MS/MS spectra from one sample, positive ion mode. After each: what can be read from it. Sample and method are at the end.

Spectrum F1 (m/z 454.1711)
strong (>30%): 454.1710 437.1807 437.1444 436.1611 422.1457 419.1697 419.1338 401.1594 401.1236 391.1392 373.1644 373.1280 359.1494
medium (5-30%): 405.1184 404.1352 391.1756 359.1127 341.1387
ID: Composition C21H28NO10+; not identified further. Observed at 5.0 min.

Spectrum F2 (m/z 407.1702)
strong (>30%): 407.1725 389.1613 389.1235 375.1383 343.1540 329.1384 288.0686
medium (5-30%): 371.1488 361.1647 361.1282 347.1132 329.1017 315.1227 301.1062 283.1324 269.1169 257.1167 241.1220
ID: Mass differences fit 2 H2O to 371.1488, CH2O2 to 361.1647, C2H6O to 361.1282, CH2O2 + H2O to 343.1540. Observed at 5.1 min.

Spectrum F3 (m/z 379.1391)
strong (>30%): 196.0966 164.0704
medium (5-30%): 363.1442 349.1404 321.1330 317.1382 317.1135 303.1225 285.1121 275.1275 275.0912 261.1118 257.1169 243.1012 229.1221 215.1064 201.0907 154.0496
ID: Composition C19H23O8+; not identified further. May be an in-source fragment. Some main peaks are unassigned, so the spectrum may be mixed. Observed at 5.1 min.

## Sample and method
Instrument: Orbitrap Fusion Lumos
Method: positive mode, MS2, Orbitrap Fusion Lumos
Material: marine dissolved organic matter
Title: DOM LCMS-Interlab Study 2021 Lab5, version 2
